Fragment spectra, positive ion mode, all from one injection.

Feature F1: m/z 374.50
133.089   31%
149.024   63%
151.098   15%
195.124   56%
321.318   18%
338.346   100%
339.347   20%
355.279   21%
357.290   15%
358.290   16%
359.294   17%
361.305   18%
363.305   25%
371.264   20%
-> Reads as siloxane background ion. A better scan would help confirm this. (p = 0.93). Elutes at 1282 s.

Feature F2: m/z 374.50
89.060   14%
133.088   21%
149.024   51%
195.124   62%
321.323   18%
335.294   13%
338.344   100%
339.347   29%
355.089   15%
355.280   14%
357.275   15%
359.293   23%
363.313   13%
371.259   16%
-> Reads as siloxane background ion. A better scan would help confirm this. (p = 0.93). Elutes at 1283 s.

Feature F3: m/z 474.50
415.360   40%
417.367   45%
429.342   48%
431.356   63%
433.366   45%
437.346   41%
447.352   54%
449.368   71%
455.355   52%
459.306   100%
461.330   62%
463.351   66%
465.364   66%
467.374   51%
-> Reads as siloxane background ion. A better scan would help confirm this. (p = 0.93). Elutes at 1285 s.

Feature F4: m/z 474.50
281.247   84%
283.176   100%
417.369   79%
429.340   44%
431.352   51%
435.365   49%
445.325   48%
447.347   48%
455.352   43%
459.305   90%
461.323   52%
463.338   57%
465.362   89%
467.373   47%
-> Reads as siloxane background ion. A better scan would help confirm this. (p = 0.93). Elutes at 1277 s.

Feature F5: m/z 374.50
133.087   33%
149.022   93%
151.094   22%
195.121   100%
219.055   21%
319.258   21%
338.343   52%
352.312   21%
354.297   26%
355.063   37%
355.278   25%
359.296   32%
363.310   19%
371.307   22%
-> Reads as siloxane background ion. A better scan would help confirm this. (p = 0.93). Elutes at 1277 s.

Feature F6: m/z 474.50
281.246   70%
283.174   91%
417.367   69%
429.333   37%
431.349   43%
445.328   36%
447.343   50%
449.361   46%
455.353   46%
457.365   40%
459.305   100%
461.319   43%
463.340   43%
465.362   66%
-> Reads as siloxane background ion. A better scan would help confirm this. (p = 0.93). Elutes at 1280 s.

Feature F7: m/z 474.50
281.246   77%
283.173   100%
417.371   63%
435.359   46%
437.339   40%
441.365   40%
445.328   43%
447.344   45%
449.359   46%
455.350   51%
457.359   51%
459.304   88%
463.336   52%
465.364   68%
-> Reads as siloxane background ion. A better scan would help confirm this. (p = 0.93). Elutes at 1278 s.

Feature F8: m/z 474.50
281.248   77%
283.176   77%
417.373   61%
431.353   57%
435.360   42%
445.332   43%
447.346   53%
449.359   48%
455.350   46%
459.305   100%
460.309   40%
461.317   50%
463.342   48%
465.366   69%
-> Reads as siloxane background ion. A better scan would help confirm this. (p = 0.93). Elutes at 1280 s.

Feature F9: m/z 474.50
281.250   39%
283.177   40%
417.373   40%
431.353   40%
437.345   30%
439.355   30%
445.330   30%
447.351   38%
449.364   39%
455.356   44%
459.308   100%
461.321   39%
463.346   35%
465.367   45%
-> Reads as siloxane background ion. A better scan would help confirm this. (p = 0.93). Elutes at 1282 s.

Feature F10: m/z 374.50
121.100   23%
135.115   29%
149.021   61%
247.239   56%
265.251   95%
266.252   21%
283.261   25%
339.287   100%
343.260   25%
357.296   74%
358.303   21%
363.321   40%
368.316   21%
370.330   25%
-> Reads as siloxane background ion. A better scan would help confirm this. (p = 0.93). Elutes at 1340 s.

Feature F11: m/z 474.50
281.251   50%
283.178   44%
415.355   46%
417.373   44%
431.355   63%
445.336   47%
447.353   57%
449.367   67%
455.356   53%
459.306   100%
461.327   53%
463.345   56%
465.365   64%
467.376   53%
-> Reads as siloxane background ion. A better scan would help confirm this. (p = 0.93). Elutes at 1283 s.

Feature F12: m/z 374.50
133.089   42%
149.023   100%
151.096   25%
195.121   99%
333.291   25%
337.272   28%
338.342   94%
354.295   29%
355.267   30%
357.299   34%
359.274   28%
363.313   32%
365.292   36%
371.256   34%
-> Reads as siloxane background ion. A better scan would help confirm this. (p = 0.93). Elutes at 1278 s.

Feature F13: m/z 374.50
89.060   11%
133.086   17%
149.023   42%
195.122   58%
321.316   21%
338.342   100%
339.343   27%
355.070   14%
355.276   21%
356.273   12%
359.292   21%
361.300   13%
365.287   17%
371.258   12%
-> Reads as siloxane background ion. A better scan would help confirm this. (p = 0.93). Elutes at 1284 s.

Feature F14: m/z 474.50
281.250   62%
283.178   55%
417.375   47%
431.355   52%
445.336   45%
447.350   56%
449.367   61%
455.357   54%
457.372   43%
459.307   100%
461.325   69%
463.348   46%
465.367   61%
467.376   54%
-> Reads as siloxane background ion. A better scan would help confirm this. (p = 0.93). Elutes at 1282 s.

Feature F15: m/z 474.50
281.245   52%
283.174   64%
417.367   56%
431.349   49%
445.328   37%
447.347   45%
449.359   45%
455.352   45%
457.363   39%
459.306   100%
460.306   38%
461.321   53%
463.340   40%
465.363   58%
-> Reads as siloxane background ion. A better scan would help confirm this. (p = 0.93). Elutes at 1281 s.

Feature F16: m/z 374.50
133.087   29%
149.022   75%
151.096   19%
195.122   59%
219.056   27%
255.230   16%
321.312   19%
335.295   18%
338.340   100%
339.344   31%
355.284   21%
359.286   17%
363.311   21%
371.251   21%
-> Reads as siloxane background ion. A better scan would help confirm this. (p = 0.93). Elutes at 1280 s.

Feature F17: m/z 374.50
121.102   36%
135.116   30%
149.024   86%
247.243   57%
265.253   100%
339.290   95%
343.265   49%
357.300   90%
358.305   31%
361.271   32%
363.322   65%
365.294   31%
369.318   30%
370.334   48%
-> Reads as siloxane background ion. A better scan would help confirm this. (p = 0.93). Elutes at 1341 s.

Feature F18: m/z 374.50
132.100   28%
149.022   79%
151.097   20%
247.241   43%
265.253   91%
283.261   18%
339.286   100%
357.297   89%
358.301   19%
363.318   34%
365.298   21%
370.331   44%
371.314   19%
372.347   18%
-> Reads as siloxane background ion. A better scan would help confirm this. (p = 0.93). Elutes at 1339 s.

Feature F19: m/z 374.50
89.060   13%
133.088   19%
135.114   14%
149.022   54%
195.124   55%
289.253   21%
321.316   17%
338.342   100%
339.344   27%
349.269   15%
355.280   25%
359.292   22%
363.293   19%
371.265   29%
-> Reads as siloxane background ion. A better scan would help confirm this. (p = 0.93). Elutes at 1285 s.

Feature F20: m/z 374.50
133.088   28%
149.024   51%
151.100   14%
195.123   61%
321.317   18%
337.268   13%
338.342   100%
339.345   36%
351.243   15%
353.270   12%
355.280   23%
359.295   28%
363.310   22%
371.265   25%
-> Reads as siloxane background ion. A better scan would help confirm this. (p = 0.93). Elutes at 1284 s.

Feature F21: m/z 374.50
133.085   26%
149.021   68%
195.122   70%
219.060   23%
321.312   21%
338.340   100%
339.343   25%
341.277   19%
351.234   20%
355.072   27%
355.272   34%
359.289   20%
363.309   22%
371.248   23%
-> Reads as siloxane background ion. A better scan would help confirm this. (p = 0.93). Elutes at 1281 s.

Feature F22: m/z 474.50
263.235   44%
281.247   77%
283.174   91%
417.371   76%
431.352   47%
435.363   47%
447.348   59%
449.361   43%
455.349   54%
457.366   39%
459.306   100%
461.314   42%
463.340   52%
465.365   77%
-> Reads as siloxane background ion. A better scan would help confirm this. (p = 0.93). Elutes at 1279 s.

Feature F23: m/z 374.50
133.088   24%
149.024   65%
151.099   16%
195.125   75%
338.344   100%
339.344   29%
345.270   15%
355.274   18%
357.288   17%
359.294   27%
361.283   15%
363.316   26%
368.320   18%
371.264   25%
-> Reads as siloxane background ion. A better scan would help confirm this. (p = 0.93). Elutes at 1282 s.

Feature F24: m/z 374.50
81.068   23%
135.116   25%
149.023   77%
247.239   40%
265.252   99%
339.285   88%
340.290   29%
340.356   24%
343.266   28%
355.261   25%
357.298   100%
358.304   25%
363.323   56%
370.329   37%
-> Reads as siloxane background ion. A better scan would help confirm this. (p = 0.93). Elutes at 1340 s.

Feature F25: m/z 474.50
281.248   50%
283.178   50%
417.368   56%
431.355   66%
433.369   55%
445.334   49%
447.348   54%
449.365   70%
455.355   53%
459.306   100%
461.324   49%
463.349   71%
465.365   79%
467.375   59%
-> Reads as siloxane background ion. A better scan would help confirm this. (p = 0.93). Elutes at 1284 s.

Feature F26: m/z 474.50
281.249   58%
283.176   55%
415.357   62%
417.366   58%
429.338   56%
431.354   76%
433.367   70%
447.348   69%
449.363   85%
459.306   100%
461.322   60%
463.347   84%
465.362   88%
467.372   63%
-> Reads as siloxane background ion. A better scan would help confirm this. (p = 0.93). Elutes at 1284 s.

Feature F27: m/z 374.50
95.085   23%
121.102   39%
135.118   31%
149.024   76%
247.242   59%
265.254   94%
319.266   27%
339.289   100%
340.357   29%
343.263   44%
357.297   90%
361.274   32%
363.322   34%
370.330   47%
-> Reads as siloxane background ion. A better scan would help confirm this. (p = 0.93). Elutes at 1342 s.

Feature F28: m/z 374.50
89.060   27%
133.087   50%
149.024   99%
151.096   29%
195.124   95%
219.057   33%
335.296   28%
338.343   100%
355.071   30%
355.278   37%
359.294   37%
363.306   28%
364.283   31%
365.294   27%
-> Reads as siloxane background ion. A better scan would help confirm this. (p = 0.93). Elutes at 1279 s.

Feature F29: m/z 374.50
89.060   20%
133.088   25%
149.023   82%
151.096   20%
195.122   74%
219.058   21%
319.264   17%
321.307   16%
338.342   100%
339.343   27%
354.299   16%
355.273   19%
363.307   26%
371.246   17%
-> Reads as siloxane background ion. A better scan would help confirm this. (p = 0.93). Elutes at 1279 s.

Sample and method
Source: Homo sapiens
Instrument: TripleTOF 5600+
Study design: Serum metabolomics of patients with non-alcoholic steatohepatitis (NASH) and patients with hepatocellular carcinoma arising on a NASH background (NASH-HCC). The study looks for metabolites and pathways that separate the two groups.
Clinical group: NASH with hepatocellular carcinoma
Material: serum
Method: SWATH positive mode
Study: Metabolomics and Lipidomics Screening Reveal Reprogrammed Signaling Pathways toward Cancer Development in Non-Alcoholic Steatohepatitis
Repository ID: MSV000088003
